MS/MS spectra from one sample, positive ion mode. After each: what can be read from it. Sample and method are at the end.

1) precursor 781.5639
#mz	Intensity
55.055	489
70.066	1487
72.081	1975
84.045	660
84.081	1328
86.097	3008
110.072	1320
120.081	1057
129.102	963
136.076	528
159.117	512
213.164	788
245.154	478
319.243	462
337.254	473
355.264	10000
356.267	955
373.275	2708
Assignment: By mass alone: 159.117 C12H15+, 136.076 C8H10NO+, 129.102 C6H13N2O+, 120.081 C8H10N+, 110.072 C5H8N3+, 86.097 C5H12N+, 84.081 C5H10N+, 84.045 C4H6NO+, 72.081 C4H10N+, 70.066 C4H8N+. Possible markers: 86.097 (leucine or isoleucine immonium). Observed at 4.9 min.

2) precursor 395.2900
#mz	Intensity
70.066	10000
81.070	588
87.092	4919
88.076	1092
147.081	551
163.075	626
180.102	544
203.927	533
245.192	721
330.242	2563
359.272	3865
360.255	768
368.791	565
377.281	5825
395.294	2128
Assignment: C22H39N2O4+; most likely C22H38N2O4 as [M+H]+. No structure assigned. Confidence 0.82. Observed at 4.4 min.
Peak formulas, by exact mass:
  m/z 70.066 C4H8N+
  m/z 81.070 C6H9+
  m/z 87.092 C4H11N2+
  m/z 88.076 C4H10NO+
  m/z 147.081 C10H11O+
  m/z 163.075 C10H11O2+
  m/z 180.102 C10H14NO2+
  m/z 360.255 C22H34NO3+ (H2O + NH3 lost)
  m/z 377.281 C22H37N2O3+ (H2O lost)
  m/z 395.294 C22H39N2O4+ (precursor)

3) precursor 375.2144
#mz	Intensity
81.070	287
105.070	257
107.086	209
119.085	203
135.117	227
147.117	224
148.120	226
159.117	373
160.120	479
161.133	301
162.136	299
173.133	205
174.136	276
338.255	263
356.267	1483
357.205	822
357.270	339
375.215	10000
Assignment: C20H32NaO5+; most likely C20H32O5 as [M+Na]+. No structure assigned. Observed at 4.6 min.

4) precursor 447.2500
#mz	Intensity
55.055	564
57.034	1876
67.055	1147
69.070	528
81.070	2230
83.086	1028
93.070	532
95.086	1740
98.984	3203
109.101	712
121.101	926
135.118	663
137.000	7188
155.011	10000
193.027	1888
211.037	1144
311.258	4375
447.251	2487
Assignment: Best ion formula, uncertain: C22H40O7P+. This scan alone may not settle the call. Confidence 0.74. Observed at 6.1 min.
Peak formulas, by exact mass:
  m/z 55.055 C4H7+
  m/z 57.034 C3H5O+
  m/z 67.055 C5H7+
  m/z 69.070 C5H9+
  m/z 81.070 C6H9+
  m/z 83.086 C6H11+
  m/z 93.070 C7H9+
  m/z 95.086 C7H11+
  m/z 98.984 H4O4P+
  m/z 109.101 C8H13+
  m/z 121.101 C9H13+
  m/z 135.118 C10H15+
  m/z 137.000 C3H6O4P+
  m/z 155.011 C3H8O5P+
  m/z 193.027 C6H10O5P+
  m/z 211.037 C6H12O6P+
  m/z 311.258 C19H35O3+
  m/z 447.251 C22H40O7P+ (precursor)

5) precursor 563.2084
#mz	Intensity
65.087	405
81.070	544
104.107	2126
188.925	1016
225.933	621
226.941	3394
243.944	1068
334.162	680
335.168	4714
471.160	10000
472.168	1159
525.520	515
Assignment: By mass alone: 104.107 C5H14NO+, 81.070 C6H9+. Possible markers: 104.107 (choline). Observed at 6.3 min.

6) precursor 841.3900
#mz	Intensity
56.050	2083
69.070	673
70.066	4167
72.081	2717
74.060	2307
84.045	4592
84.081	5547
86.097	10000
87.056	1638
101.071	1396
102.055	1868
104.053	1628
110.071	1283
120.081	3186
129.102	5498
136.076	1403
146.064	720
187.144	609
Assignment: By mass alone: 136.076 C8H10NO+, 129.102 C6H13N2O+, 120.081 C8H10N+, 110.071 C5H8N3+, 102.055 C4H8NO2+, 101.071 C4H9N2O+, 87.056 C3H7N2O+, 86.097 C5H12N+, 84.081 C5H10N+, 84.045 C4H6NO+, 74.060 C3H8NO+, 72.081 C4H10N+, 70.066 C4H8N+, 69.070 C5H9+, 56.050 C3H6N+. Possible markers: 120.081 (phenylalanine immonium), 86.097 (leucine or isoleucine immonium), 84.081 (lysine or pipecolate immonium). Observed at 4.4 min.

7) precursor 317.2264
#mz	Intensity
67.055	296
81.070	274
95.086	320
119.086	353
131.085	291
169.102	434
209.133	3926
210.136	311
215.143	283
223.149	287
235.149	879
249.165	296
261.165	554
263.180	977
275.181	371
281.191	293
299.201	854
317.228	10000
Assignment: Best ion formula, uncertain: C24H29+. Confidence 0.52. Observed at 4.6 min.
Peak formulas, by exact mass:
  m/z 67.055 C5H7+
  m/z 81.070 C6H9+
  m/z 95.086 C7H11+
  m/z 119.086 C9H11+
  m/z 131.085 C10H11+
  m/z 169.102 C13H13+
  m/z 209.133 C16H17+
  m/z 223.149 C17H19+ (C7H10 lost)
  m/z 235.149 C18H19+ (C6H10 lost)
  m/z 249.165 C19H21+ (C5H8 lost)
  m/z 261.165 C20H21+ (C4H8 lost)
  m/z 263.180 C20H23+ (C4H6 lost)
  m/z 275.181 C21H23+ (C3H6 lost)
  m/z 317.228 C24H29+ (precursor)

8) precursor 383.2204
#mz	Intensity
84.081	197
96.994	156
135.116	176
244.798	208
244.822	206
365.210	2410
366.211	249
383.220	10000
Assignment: Best ion formula, uncertain: C22H32NaO4+. Confidence 0.72. Observed at 5.7 min.
Peak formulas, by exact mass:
  m/z 135.116 C10H15+
  m/z 365.210 C22H30NaO3+ (H2O lost)
  m/z 383.220 C22H32NaO4+ (precursor)

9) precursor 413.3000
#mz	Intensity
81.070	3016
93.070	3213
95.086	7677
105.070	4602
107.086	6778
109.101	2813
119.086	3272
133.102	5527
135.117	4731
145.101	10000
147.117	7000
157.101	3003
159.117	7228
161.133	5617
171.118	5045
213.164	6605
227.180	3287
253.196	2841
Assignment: By mass alone: 171.118 C13H15+, 161.133 C12H17+, 159.117 C12H15+, 157.101 C12H13+, 147.117 C11H15+, 145.101 C11H13+, 135.117 C10H15+, 133.102 C10H13+, 119.086 C9H11+, 109.101 C8H13+, 107.086 C8H11+, 105.070 C8H9+, 95.086 C7H11+, 93.070 C7H9+, 81.070 C6H9+. Candidate ion formulas, none certain: C22H41N2O5+ (96% of fragment height). Observed at 5.0 min.

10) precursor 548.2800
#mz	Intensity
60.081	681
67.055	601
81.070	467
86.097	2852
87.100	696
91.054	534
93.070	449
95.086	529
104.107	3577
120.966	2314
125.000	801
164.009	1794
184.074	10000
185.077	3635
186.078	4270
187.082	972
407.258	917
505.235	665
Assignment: By mass alone: 104.107 C5H14NO+, 95.086 C7H11+, 91.054 C7H7+, 86.097 C5H12N+, 67.055 C5H7+, 60.081 C3H10N+. Possible markers: 104.107 (choline). Observed at 6.0 min.

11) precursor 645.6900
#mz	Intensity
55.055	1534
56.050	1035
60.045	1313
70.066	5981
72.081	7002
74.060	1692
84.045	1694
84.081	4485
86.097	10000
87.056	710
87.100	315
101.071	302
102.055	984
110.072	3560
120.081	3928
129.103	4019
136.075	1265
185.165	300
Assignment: By mass alone: 129.103 C6H13N2O+, 120.081 C8H10N+, 110.072 C5H8N3+, 102.055 C4H8NO2+, 87.056 C3H7N2O+, 86.097 C5H12N+, 84.081 C5H10N+, 84.045 C4H6NO+, 74.060 C3H8NO+, 72.081 C4H10N+, 70.066 C4H8N+, 60.045 C2H6NO+, 56.050 C3H6N+, 55.055 C4H7+. Possible markers: 120.081 (phenylalanine immonium), 110.072 (histidine immonium), 86.097 (leucine or isoleucine immonium). Observed at 4.5 min.

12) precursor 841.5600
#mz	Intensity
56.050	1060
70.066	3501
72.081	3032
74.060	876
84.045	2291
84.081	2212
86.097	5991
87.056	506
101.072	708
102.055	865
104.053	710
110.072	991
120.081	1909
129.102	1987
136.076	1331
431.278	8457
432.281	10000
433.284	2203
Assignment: By mass alone: 136.076 C8H10NO+, 129.102 C6H13N2O+, 120.081 C8H10N+, 110.072 C5H8N3+, 102.055 C4H8NO2+, 101.072 C4H9N2O+, 87.056 C3H7N2O+, 86.097 C5H12N+, 84.081 C5H10N+, 84.045 C4H6NO+, 74.060 C3H8NO+, 72.081 C4H10N+, 70.066 C4H8N+, 56.050 C3H6N+. Possible markers: 120.081 (phenylalanine immonium), 86.097 (leucine or isoleucine immonium), 84.081 (lysine or pipecolate immonium). Observed at 5.0 min.

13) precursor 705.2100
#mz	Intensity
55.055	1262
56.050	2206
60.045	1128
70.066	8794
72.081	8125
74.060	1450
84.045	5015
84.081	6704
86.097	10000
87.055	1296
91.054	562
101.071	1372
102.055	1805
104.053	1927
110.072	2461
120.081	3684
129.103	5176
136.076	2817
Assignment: By mass alone: 136.076 C8H10NO+, 129.103 C6H13N2O+, 120.081 C8H10N+, 110.072 C5H8N3+, 102.055 C4H8NO2+, 101.071 C4H9N2O+, 91.054 C7H7+, 87.055 C3H7N2O+, 86.097 C5H12N+, 84.081 C5H10N+, 84.045 C4H6NO+, 74.060 C3H8NO+, 72.081 C4H10N+, 70.066 C4H8N+, 60.045 C2H6NO+, 56.050 C3H6N+, 55.055 C4H7+. Possible markers: 136.076 (tyrosine immonium), 120.081 (phenylalanine immonium), 110.072 (histidine immonium). Candidate ion formulas, none certain: C27H37N4O18+ (92% of fragment height). Observed at 5.3 min.

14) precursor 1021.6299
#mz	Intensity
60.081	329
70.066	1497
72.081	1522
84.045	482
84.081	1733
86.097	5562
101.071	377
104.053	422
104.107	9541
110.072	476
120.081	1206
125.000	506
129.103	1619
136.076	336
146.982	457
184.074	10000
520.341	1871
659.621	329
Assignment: By mass alone: 129.103 C6H13N2O+, 120.081 C8H10N+, 104.107 C5H14NO+, 86.097 C5H12N+, 84.081 C5H10N+, 72.081 C4H10N+, 70.066 C4H8N+. Possible markers: 104.107 (choline), 84.081 (lysine or pipecolate immonium). Observed at 6.0 min.

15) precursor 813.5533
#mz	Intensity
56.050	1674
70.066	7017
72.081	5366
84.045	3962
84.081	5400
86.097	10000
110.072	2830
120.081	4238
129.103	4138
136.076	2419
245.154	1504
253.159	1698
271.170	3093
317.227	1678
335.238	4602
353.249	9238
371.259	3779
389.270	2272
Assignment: By mass alone: 136.076 C8H10NO+, 129.103 C6H13N2O+, 120.081 C8H10N+, 110.072 C5H8N3+, 86.097 C5H12N+, 84.081 C5H10N+, 84.045 C4H6NO+, 72.081 C4H10N+, 70.066 C4H8N+, 56.050 C3H6N+. Possible markers: 136.076 (tyrosine immonium), 120.081 (phenylalanine immonium), 110.072 (histidine immonium). Observed at 4.6 min.

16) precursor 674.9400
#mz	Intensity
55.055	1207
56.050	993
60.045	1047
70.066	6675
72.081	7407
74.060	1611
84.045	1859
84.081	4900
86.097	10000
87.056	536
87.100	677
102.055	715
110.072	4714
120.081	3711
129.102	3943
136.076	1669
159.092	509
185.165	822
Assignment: By mass alone: 159.092 C10H11N2+, 136.076 C8H10NO+, 129.102 C6H13N2O+, 120.081 C8H10N+, 110.072 C5H8N3+, 102.055 C4H8NO2+, 87.056 C3H7N2O+, 86.097 C5H12N+, 84.081 C5H10N+, 84.045 C4H6NO+, 74.060 C3H8NO+, 72.081 C4H10N+, 70.066 C4H8N+, 60.045 C2H6NO+, 56.050 C3H6N+, 55.055 C4H7+. Possible markers: 136.076 (tyrosine immonium), 120.081 (phenylalanine immonium), 110.072 (histidine immonium). Observed at 4.5 min.

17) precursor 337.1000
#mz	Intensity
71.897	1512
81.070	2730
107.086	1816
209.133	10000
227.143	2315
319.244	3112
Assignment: By mass alone: 107.086 C8H11+, 81.070 C6H9+. Observed at 5.7 min.

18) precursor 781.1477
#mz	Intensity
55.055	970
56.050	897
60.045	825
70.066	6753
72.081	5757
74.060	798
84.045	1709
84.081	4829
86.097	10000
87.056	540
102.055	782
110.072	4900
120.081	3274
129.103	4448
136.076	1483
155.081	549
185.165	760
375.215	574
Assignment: By mass alone: 136.076 C8H10NO+, 129.103 C6H13N2O+, 120.081 C8H10N+, 110.072 C5H8N3+, 102.055 C4H8NO2+, 87.056 C3H7N2O+, 86.097 C5H12N+, 84.081 C5H10N+, 84.045 C4H6NO+, 74.060 C3H8NO+, 72.081 C4H10N+, 70.066 C4H8N+, 60.045 C2H6NO+, 56.050 C3H6N+, 55.055 C4H7+. Possible markers: 120.081 (phenylalanine immonium), 110.072 (histidine immonium), 86.097 (leucine or isoleucine immonium). Observed at 4.6 min.

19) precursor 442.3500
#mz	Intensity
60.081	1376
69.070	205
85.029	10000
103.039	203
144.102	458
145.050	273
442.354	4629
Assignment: By mass alone: 85.029 C4H5O2+, 60.081 C3H10N+. Possible markers: 85.029 (the acylcarnitine marker). Observed at 6.1 min.

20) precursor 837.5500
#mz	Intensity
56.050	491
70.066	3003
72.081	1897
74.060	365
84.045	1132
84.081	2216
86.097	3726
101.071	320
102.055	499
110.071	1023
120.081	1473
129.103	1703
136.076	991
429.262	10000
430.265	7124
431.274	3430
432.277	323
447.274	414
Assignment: By mass alone: 136.076 C8H10NO+, 129.103 C6H13N2O+, 120.081 C8H10N+, 110.071 C5H8N3+, 86.097 C5H12N+, 84.081 C5H10N+, 84.045 C4H6NO+, 72.081 C4H10N+, 70.066 C4H8N+. Possible markers: 86.097 (leucine or isoleucine immonium), 84.081 (lysine or pipecolate immonium), 70.066 (proline immonium). Observed at 4.6 min.

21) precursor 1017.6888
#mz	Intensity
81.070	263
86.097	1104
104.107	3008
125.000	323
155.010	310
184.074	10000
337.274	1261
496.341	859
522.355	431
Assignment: By mass alone: 104.107 C5H14NO+, 86.097 C5H12N+. Possible markers: 104.107 (choline). Observed at 6.3 min.

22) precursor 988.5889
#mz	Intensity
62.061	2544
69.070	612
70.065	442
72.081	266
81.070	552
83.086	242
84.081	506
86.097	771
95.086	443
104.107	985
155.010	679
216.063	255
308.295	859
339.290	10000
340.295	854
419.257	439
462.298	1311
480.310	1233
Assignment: By mass alone: 104.107 C5H14NO+, 86.097 C5H12N+, 84.081 C5H10N+, 81.070 C6H9+, 69.070 C5H9+, 62.061 C2H8NO+. Observed at 6.4 min.

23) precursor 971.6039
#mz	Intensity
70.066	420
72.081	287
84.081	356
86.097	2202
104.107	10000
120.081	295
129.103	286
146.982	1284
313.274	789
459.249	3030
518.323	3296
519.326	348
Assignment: By mass alone: 104.107 C5H14NO+, 86.097 C5H12N+. Possible markers: 104.107 (choline). Observed at 6.2 min.

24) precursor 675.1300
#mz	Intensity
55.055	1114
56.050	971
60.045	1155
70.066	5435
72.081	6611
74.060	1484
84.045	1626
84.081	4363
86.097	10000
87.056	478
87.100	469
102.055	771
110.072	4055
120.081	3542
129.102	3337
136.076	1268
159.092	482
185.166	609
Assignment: By mass alone: 136.076 C8H10NO+, 129.102 C6H13N2O+, 120.081 C8H10N+, 110.072 C5H8N3+, 102.055 C4H8NO2+, 86.097 C5H12N+, 84.081 C5H10N+, 84.045 C4H6NO+, 74.060 C3H8NO+, 72.081 C4H10N+, 70.066 C4H8N+, 60.045 C2H6NO+, 56.050 C3H6N+, 55.055 C4H7+. Possible markers: 120.081 (phenylalanine immonium), 110.072 (histidine immonium), 86.097 (leucine or isoleucine immonium). Observed at 4.6 min.

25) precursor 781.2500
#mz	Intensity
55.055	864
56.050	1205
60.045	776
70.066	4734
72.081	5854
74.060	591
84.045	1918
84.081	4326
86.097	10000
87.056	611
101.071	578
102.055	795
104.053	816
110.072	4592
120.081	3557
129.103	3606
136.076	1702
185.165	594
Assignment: By mass alone: 136.076 C8H10NO+, 129.103 C6H13N2O+, 120.081 C8H10N+, 110.072 C5H8N3+, 102.055 C4H8NO2+, 101.071 C4H9N2O+, 87.056 C3H7N2O+, 86.097 C5H12N+, 84.081 C5H10N+, 84.045 C4H6NO+, 74.060 C3H8NO+, 72.081 C4H10N+, 70.066 C4H8N+, 60.045 C2H6NO+, 56.050 C3H6N+, 55.055 C4H7+. Possible markers: 136.076 (tyrosine immonium), 120.081 (phenylalanine immonium), 110.072 (histidine immonium). Observed at 4.6 min.

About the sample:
Source: Mus musculus
Mass spectrometer: Q Exactive
Preparation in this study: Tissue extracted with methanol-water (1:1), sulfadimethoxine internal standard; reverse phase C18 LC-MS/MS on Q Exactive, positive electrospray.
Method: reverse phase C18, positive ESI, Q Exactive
Extract: methanol-water (1:1)
Study: ABX 3D Mouse Plates 1-16
Repository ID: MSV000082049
